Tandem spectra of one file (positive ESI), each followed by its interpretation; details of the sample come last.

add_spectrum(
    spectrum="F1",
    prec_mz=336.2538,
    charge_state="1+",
    peaks={89.0599: 100, 151.0967: 66, 81.0701: (53, "C6H9+"), 95.0856: (50, "C7H11+"), 109.1014: (40, "C8H13+"), 133.0860: 28, 83.0858: (27, "C6H11+"), 235.2055: (22, "C16H27O+"), 319.2860: 21, 123.1169: (19, "C9H15+"), 85.1014: (19, "C6H13+"), 93.0701: (16, "C7H9+"), 121.1010: (16, "C9H13+"), 97.1015: (16, "C7H13+")}
)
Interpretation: Best ion formula, uncertain: C20H34NO3+. The call may need more than this one scan. RT = 5.9 min

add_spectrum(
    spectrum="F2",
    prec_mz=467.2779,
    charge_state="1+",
    peaks={467.2773: (100, "C27H40NaO5+ (precursor)"), 341.2092: (27, "C20H30NaO3+"), 262.9233: 6, 194.9370: 2, 217.0496: (2, "C12H9O4+"), 80.8735: 2, 138.9379: 2}
)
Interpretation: Best ion formula, uncertain: C27H40NaO5+. Another ion of the same compound would help confirm this. RT = 6.3 min

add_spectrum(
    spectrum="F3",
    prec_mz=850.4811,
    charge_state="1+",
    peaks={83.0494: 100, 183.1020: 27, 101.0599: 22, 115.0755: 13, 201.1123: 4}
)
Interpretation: Low-mass fragments fit 115.0755 C6H11O2+, 101.0599 C5H9O2+, 83.0494 C5H7O+. RT = 6.6 min

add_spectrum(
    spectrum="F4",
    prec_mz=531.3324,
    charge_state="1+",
    peaks={271.1335: (100, "C17H19O3+"), 229.1223: (52, "C15H17O2+"), 327.1954: (51, "C21H27O3+"), 259.1326: (28, "C16H19O3+"), 315.1961: (22, "C20H27O3+"), 285.1863: (19, "C19H25O2+"), 173.0599: (18, "C11H9O2+"), 215.0709: (18, "C13H11O3+"), 241.1223: (17, "C16H17O2+"), 355.1905: (17, "C22H27O4+"), 457.2570: 12, 273.1488: (11, "C17H21O3+"), 281.1188: 10, 257.1183: (10, "C16H17O3+")}
)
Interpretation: Best ion formula, uncertain: C31H47O7+. RT = 6.5 min

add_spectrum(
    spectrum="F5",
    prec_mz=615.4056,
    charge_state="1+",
    peaks={167.1069: (100, "C10H15O2+"), 121.1014: (59, "C9H13+"), 119.0859: (23, "C9H11+"), 93.0702: (22, "C7H9+"), 145.1013: (16, "C11H13+"), 107.0858: (14, "C8H11+"), 135.1171: (13, "C10H15+"), 105.0702: (13, "C8H9+"), 133.1015: (11, "C10H13+"), 147.1179: (10, "C11H15+"), 149.0963: (9, "C10H13O+"), 109.1013: (9, "C8H13+"), 81.0703: (9, "C6H9+"), 95.0859: (8, "C7H11+")}
)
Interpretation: Best ion formula, uncertain: C40H55O5+. A better scan would help confirm this. RT = 6.6 min

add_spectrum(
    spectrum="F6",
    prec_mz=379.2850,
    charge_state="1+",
    peaks={287.2375: (100, "C20H31O+ loss of C3H8O3"), 379.2842: (83, "C23H39O4+ (precursor)"), 121.1014: (35, "C9H13+"), 119.0857: (29, "C9H11+"), 161.1329: (28, "C12H17+"), 175.1483: (27, "C13H19+"), 95.0856: (27, "C7H11+"), 133.1013: (26, "C10H13+"), 135.1172: (25, "C10H15+"), 269.2269: (25, "C20H29+"), 81.0702: (23, "C6H9+"), 93.0700: (22, "C7H9+"), 163.1485: (22, "C12H19+"), 107.0857: (20, "C8H11+")}
)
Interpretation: Ion C23H39O4+, likely [M+H]+ of C23H38O4; structure open. Class: Glycerolipids. RT = 6.0 min

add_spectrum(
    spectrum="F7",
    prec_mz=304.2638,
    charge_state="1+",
    peaks={287.2372: (100, "C20H31O+ loss of NH3"), 304.2646: (65, "C20H34NO+ (precursor)"), 203.1798: (61, "C15H23+"), 269.2268: (56, "C20H29+ loss of H2O + NH3"), 133.1013: (47, "C10H13+"), 121.1013: (41, "C9H13+"), 105.0701: (41, "C8H9+"), 119.0857: (39, "C9H11+"), 93.0701: (36, "C7H9+"), 245.2269: (35, "C18H29+ loss of C2H5NO"), 81.0702: (35, "C6H9+"), 95.0857: (32, "C7H11+"), 91.0544: (27, "C7H7+"), 189.1640: (27, "C14H21+")}
)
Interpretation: Ion C20H34NO+, likely [M+H]+ of C20H33NO; structure open. Class: Fatty Acyls. RT = 6.1 min

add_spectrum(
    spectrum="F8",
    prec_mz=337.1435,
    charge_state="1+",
    peaks={116.0530: (100, "C5H10NS+"), 88.0218: (28, "C3H6NS+"), 172.1157: (27, "C9H18NS+"), 148.0251: (13, "C5H10NS2+"), 204.0879: (10, "C9H18NS2+")}
)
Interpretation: Best ion formula, uncertain: C14H29N2OS3+. RT = 6.0 min

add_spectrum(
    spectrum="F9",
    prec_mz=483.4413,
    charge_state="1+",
    peaks={447.4202: (100, "C30H55O2+ loss of 2 H2O"), 95.0857: (71, "C7H11+"), 81.0702: (71, "C6H9+"), 465.4310: (68, "C30H57O3+ loss of H2O"), 109.1013: (45, "C8H13+"), 429.4102: (39, "C30H53O+ loss of 3 H2O"), 121.1013: (35, "C9H13+"), 123.1169: (29, "C9H15+"), 135.1169: (25, "C10H15+"), 83.0858: (25, "C6H11+"), 107.0856: (23, "C8H11+"), 93.0701: (23, "C7H9+"), 149.1328: (22, "C11H17+"), 307.2637: 17}
)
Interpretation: Ion C30H59O4+, likely [M+H]+ of C30H58O4; structure open. Class: Fatty Acyls. RT = 6.8 min.
Chance of each structure for C30H58O4 [M+H]+: CCCCCCCCCCC(O)C1CCC(C2CCC(C(O)CCCCCCCCCC)O2)O1: 0.11; CCCCCCCCCCCCC(O)C1CCC(C2CCC(C(O)CCCCCCCC)O2)O1: 0.06; none of these: 0.83

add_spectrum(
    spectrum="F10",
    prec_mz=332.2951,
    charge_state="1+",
    peaks={332.2954: (100, "C22H38NO+ (precursor)"), 149.0600: 71, 140.1072: (46, "C8H14NO+"), 163.1482: (31, "C12H19+"), 184.1696: (27, "C11H22NO+"), 191.1797: (26, "C14H23+"), 149.1329: (25, "C11H17+"), 109.1013: (19, "C8H13+"), 95.0858: (18, "C7H11+"), 195.9706: 15, 98.0963: (13, "C6H12N+"), 81.0701: (13, "C6H9+"), 121.1012: (11, "C9H13+"), 205.1957: (9, "C15H25+")}
)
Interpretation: Ion C22H38NO+, likely [M+H]+ of C22H37NO; structure open. RT = 6.8 min.
Chance of each structure for C22H37NO [M+H]+: CC(=O)NCC=C(C)CCC=C(C)CCC=C(C)CCC=C(C)C: 0.18; none of these: 0.82

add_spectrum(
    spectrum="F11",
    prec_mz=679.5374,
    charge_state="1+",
    peaks={115.1119: (100, "C7H15O+"), 83.0858: (81, "C6H11+"), 85.0650: (63, "C5H9O+"), 137.0964: (38, "C9H13O+"), 111.0807: (24, "C7H11O+"), 79.0545: (21, "C6H7+"), 75.0444: (18, "C3H7O2+"), 131.0857: (16, "C10H11+"), 105.0701: (14, "C8H9+"), 81.0701: (13, "C6H9+"), 163.1120: (13, "C11H15O+"), 101.0598: (10, "C5H9O2+"), 123.0810: (9, "C8H11O+"), 93.0700: (8, "C7H9+")}
)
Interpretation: Ion C37H75O10+, likely [M+H]+ of C37H74O10; structure open. RT = 6.6 min.
Chance of each structure for C37H74O10 [M+H]+: 4,6,8,10,12,14,16,18,20,22-decamethoxyheptacos-1-ene, C=CCC(CC(CC(CC(CC(CC(CC(CC(CC(CC(CCCCC)OC)OC)OC)OC)OC)OC)OC)OC)OC)OC: 0.44; none of these: 0.56

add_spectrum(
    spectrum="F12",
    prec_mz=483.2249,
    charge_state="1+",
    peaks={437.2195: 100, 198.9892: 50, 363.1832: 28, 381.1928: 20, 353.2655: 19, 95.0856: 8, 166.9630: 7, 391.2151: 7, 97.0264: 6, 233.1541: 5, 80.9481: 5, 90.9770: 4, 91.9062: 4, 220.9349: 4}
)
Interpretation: Precursor loses CH2O2 to 437.2195. Low-mass fragments fit 95.0856 C7H11+. RT = 6.7 min

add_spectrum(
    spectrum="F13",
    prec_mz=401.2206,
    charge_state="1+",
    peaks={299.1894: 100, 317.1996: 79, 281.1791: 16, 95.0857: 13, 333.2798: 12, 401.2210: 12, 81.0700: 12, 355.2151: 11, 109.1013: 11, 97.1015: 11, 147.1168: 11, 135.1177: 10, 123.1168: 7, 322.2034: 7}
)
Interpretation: Ranked ion formulas (unconfirmed): C19H34N2O5P+ 0.14. Precursor loses CH2O2 to 355.2151. Low-mass fragments fit 147.1168 C11H15+, 123.1168 C9H15+, 109.1013 C8H13+, 97.1015 C7H13+, 95.0857 C7H11+, 81.0700 C6H9+. RT = 6.0 min

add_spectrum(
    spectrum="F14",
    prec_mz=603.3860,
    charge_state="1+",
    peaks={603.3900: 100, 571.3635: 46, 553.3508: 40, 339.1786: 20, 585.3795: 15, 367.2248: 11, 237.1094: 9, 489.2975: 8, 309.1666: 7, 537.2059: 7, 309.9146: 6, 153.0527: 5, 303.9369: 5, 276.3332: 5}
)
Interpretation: Ranked ion formulas (unconfirmed): C33H56NaO8+ 0.12. RT = 6.1 min

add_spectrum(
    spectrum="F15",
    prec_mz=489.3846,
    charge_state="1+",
    peaks={285.1965: (100, "C18H25N2O+"), 489.3843: (53, "C33H49N2O+ (precursor)"), 267.1855: (22, "C18H23N2+"), 199.1232: (21, "C13H15N2+"), 81.0702: (16, "C6H9+"), 293.1508: 9, 95.0857: (6, "C7H11+"), 225.1395: (6, "C15H17N2+"), 147.0921: (5, "C9H11N2+"), 213.1403: 4, 211.1218: 4}
)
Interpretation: Best ion formula, uncertain: C33H49N2O+. RT = 5.9 min

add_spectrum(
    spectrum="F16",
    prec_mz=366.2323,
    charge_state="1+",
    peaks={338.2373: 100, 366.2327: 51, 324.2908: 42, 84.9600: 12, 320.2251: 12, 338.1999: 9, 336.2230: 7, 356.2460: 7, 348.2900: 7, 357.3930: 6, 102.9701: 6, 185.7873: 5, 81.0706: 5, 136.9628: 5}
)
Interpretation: Precursor loses CO to 338.2373. Low-mass fragments fit 81.0706 C6H9+. RT = 6.8 min

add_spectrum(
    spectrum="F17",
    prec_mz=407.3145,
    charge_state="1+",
    peaks={366.2318: 100, 338.2369: 97, 315.2689: (49, "C22H35O+ loss of C3H8O3"), 407.3126: (48, "C25H43O4+ (precursor)"), 121.1014: (34, "C9H13+"), 105.0700: (32, "C8H9+"), 81.0701: (29, "C6H9+"), 95.0856: (27, "C7H11+"), 297.2581: (24, "C22H33+"), 135.1169: (23, "C10H15+"), 133.1013: (22, "C10H13+"), 203.1794: (18, "C15H23+"), 119.0854: (18, "C9H11+"), 93.0701: (17, "C7H9+")}
)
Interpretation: The ion is C25H43O4+. RT = 6.8 min

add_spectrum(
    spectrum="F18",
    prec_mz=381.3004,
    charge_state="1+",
    peaks={289.2531: (100, "C20H33O+ loss of C3H8O3"), 95.0857: (39, "C7H11+"), 271.2426: (38, "C20H31+"), 81.0702: (38, "C6H9+"), 121.1014: (30, "C9H13+"), 109.1013: (28, "C8H13+"), 107.0857: (25, "C8H11+"), 381.2972: (23, "C23H41O4+ (precursor)"), 93.0701: (21, "C7H9+"), 135.1169: (19, "C10H15+"), 363.2889: (17, "C23H39O3+ loss of H2O"), 173.1331: (16, "C13H17+"), 149.1330: (16, "C11H17+"), 145.1016: (15, "C11H13+")}
)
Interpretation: Ion C23H41O4+, likely [M+H]+ of C23H40O4; structure open. Class: Glycerolipids. RT = 6.6 min

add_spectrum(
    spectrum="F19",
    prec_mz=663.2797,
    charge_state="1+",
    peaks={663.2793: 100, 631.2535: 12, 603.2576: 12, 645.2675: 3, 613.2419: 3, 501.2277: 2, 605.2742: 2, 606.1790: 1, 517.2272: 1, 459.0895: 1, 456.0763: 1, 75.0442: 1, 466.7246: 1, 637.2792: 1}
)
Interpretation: Ranked ion formulas (unconfirmed): C36H40N4NaO7+ 0.22. Precursor loses H2O to 645.2675, CH4O to 631.2535, C2H4O2 to 603.2576, C6H10O5 to 501.2277. Low-mass fragments fit 75.0442 C3H7O2+. RT = 6.9 min

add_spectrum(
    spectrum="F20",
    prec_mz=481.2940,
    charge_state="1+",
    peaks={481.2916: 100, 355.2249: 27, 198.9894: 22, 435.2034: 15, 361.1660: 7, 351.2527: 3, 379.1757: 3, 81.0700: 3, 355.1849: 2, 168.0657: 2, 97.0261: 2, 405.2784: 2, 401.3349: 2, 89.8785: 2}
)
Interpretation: Low-mass fragments fit 168.0657 C8H10NO3+, 81.0700 C6H9+. RT = 6.4 min

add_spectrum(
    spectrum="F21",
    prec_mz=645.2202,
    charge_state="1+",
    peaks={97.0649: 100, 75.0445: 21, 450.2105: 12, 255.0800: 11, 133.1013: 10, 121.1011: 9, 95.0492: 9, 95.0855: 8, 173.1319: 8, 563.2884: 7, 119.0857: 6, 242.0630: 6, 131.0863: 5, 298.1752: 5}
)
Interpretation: Low-mass fragments fit 133.1013 C10H13+, 131.0863 C10H11+, 121.1011 C9H13+, 119.0857 C9H11+, 97.0649 C6H9O+, 95.0855 C7H11+, 95.0492 C6H7O+, 75.0445 C3H7O2+. RT = 6.4 min

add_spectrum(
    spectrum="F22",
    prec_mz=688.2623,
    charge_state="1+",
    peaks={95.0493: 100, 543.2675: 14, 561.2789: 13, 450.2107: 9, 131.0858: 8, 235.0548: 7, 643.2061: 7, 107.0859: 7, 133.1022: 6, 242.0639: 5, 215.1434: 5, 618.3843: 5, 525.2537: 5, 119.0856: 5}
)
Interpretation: Low-mass fragments fit 131.0858 C10H11+, 107.0859 C8H11+, 95.0493 C6H7O+. RT = 6.5 min

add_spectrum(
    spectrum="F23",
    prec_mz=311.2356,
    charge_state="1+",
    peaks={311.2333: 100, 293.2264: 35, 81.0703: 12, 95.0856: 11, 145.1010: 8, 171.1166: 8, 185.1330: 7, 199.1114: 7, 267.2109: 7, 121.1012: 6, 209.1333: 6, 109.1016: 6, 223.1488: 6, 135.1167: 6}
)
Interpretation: Low-mass fragments fit 171.1166 C13H15+, 145.1010 C11H13+, 135.1167 C10H15+, 121.1012 C9H13+, 109.1016 C8H13+, 95.0856 C7H11+, 81.0703 C6H9+. RT = 6.1 min

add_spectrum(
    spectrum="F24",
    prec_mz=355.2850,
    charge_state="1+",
    peaks={81.0701: (100, "C6H9+"), 95.0857: (98, "C7H11+"), 263.2373: (90, "C18H31O+ loss of C3H8O3"), 245.2267: (88, "C18H29+"), 337.2742: (74, "C21H37O3+ loss of H2O"), 109.1013: (67, "C8H13+"), 123.1169: (42, "C9H15+"), 121.1013: (39, "C9H13+"), 161.1328: (35, "C12H17+"), 83.0858: (33, "C6H11+"), 135.1169: (30, "C10H15+"), 133.1014: (26, "C10H13+"), 149.1328: (25, "C11H17+"), 107.0857: (25, "C8H11+")}
)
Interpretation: Ion C21H39O4+, likely [M+H]+ of C21H38O4; structure open. RT = 6.1 min

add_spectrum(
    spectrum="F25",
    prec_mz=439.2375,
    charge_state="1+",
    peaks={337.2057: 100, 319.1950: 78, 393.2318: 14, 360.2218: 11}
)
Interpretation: Ranked ion formulas (unconfirmed): C21H35N4O4S+ 0.30. Precursor loses CH2O2 to 393.2318. RT = 6.2 min

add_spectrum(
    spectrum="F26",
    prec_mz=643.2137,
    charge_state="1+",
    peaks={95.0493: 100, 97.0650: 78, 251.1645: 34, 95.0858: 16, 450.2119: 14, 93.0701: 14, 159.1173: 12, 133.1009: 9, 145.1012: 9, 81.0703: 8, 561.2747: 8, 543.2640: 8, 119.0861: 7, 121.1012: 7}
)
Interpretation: Ranked ion formulas (unconfirmed): C31H35N2O13+ 0.27. Low-mass fragments fit 159.1173 C12H15+, 145.1012 C11H13+, 133.1009 C10H13+, 121.1012 C9H13+, 119.0861 C9H11+, 97.0650 C6H9O+, 95.0858 C7H11+, 95.0493 C6H7O+, 93.0701 C7H9+, 81.0703 C6H9+. RT = 6.6 min

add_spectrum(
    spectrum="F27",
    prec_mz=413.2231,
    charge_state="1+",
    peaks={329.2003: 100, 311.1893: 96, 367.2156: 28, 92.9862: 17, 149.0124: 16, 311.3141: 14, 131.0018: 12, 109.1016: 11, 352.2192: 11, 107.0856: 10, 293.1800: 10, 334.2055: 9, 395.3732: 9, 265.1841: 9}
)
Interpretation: Ranked ion formulas (unconfirmed): C19H33N4O4S+ 0.14. Low-mass fragments fit 109.1016 C8H13+, 107.0856 C8H11+. RT = 6.4 min

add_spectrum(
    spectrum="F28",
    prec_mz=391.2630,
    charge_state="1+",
    peaks={149.0236: 100, 119.0857: (53, "C9H11+"), 157.1014: (52, "C12H13+"), 105.0700: (46, "C8H9+"), 95.0492: (40, "C6H7O+"), 93.0700: (37, "C7H9+"), 143.0856: (36, "C11H11+"), 133.1015: (33, "C10H13+"), 145.1013: (33, "C11H13+"), 81.0701: (33, "C6H9+"), 209.1326: (32, "C16H17+"), 171.1172: (30, "C13H15+"), 121.1013: (27, "C9H13+"), 195.1171: (27, "C15H15+")}
)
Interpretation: Best ion formula, uncertain: C27H35O2+. A better scan would help confirm this. RT = 6.1 min

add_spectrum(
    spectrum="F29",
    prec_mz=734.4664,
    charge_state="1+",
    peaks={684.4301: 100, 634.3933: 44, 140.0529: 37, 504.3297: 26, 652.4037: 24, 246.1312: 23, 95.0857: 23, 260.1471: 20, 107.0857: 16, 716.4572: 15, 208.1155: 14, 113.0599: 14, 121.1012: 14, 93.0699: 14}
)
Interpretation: Ranked ion formulas (unconfirmed): C41H68NO8S+ 0.13. Precursor loses H2O to 716.4572. Low-mass fragments fit 121.1012 C9H13+, 113.0599 C6H9O2+, 107.0857 C8H11+, 95.0857 C7H11+, 93.0699 C7H9+. RT = 6.9 min

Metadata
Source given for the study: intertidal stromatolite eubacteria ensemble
Acquired on: Q Exactive
Study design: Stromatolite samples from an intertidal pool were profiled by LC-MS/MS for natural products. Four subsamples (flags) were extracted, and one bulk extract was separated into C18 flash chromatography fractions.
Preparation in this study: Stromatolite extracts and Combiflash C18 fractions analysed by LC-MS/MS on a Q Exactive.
Sample metadata: setting: intertidal pool
Dataset: South African Stromatolites 03/18 Scoenmakerskop
Accession: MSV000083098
